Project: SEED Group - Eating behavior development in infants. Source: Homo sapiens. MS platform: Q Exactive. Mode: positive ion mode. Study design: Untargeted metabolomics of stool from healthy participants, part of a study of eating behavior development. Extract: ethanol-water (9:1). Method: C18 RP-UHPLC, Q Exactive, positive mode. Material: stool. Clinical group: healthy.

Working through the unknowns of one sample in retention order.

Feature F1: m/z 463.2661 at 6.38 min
[463.2657=100.0 = C24H40NaO7+ precursor, 205.1951=68.6 = C15H25+, 403.2455=51.4 = C22H36NaO5+ (loss of C2H4O2), 135.1167=40.5 = C10H15+, 149.1325=38.7 = C11H17+, 95.0855=36.9 = C7H11+, 109.1012=35.9 = C8H13+, 81.0700=34.3 = C6H9+, 343.2245=30.6 = C20H32NaO3+, 121.1012=29.0 = C9H13+, 151.1117=28.5 = C10H15O+, 123.1168=26.3 = C9H15+, 211.1328=21.2 = C12H19O3+, 107.0855=21.1 = C8H11+, 93.0699=18.6 = C7H9+, 67.0545=18.5 = C5H7+, 206.1985=18.5, 83.0492=18.3 = C5H7O+, 165.0911=17.9 = C10H13O2+, 163.1482=15.1 = C12H19+, 227.2007=14.5 = C14H27O2+, 69.0702=13.7 = C5H9+, 166.0944=10.7, 83.0856=9.6 = C6H11+, 89.0598=9.2, 265.2160=8.9 = C17H29O2+, 57.0703=8.4 = C4H9+, 133.1012=7.8, 55.0547=7.8 = C4H7+, 79.0543=7.7 = C6H7+, 150.1360=7.5, 97.1013=6.6 = C7H13+, 136.1201=6.6, 110.1043=5.6, 447.3467=5.5, 137.1323=5.4 = C10H17+]
-> C24H40NaO7+; most likely C24H40O7 as [M+Na]+. No structure assigned.

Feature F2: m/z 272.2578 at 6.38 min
[230.2477=100.0 = C14H32NO+ (loss of C2H2O), 272.2580=39.3 = C16H34NO2+ precursor, 212.2371=15.9 = C14H30N+ (loss of C2H4O2), 254.2475=13.6 = C16H32NO+ (loss of H2O), 62.0604=10.9 = C2H8NO+, 87.0441=8.1 = C4H7O2+, 231.2511=7.1, 95.0855=5.7 = C7H11+, 57.0703=5.4 = C4H9+, 81.0700=3.1]
-> [M+H]+ of C16H33NO2; a weak lead is N-dodecyl-N-(2-hydroxyethyl)acetamide, CCCCCCCCCCCCN(CCO)C(C)=O or something close to it. Class: Carboxylic acids and derivatives.
Possible structures for C16H33NO2 [M+H]+ (probability): N-dodecyl-N-(2-hydroxyethyl)acetamide, CCCCCCCCCCCCN(CCO)C(C)=O: 0.67; something else: 0.33

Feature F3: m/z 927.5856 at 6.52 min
[927.5856=100.0 = C44H88NaO18+ precursor, 89.0597=55.3 = C4H9O2+, 227.2007=35.7 = C14H27O2+, 228.2033=32.3, 87.0442=27.0 = C4H7O2+, 133.0861=24.3, 229.2057=8.4, 79.0544=7.8 = C6H7+, 81.0698=6.8 = C6H9+, 121.0645=6.8 = C8H9O+, 91.0542=6.2 = C7H7+, 105.0697=5.6 = C8H9+, 117.0701=5.3 = C9H9+, 93.0699=5.3 = C7H9+, 145.1012=5.3 = C11H13+, 131.0856=5.2 = C10H11+, 73.0288=5.0 = C3H5O2+, 95.0852=4.8 = C7H11+, 135.1166=4.7 = C10H15+, 95.0493=4.5 = C6H7O+, 912.0239=4.4, 83.0493=4.4 = C5H7O+, 71.0858=4.4 = C5H11+, 412.8362=4.3, 57.0704=4.3 = C4H9+, 257.1381=4.1 = C13H21O5+, 185.2116=4.0, 259.0876=3.9, 603.3201=3.9 = C26H51O15+, 256.2668=3.8, 73.0651=3.8 = C4H9O+, 349.1477=3.7, 67.0544=3.6 = C5H7+, 119.0858=3.6 = C9H11+, 112.9737=3.5, 53.0122=3.4]
-> C44H88NaO18+; most likely C44H88O18 as [M+Na]+. No structure assigned. Another ion of the same compound would help confirm this.
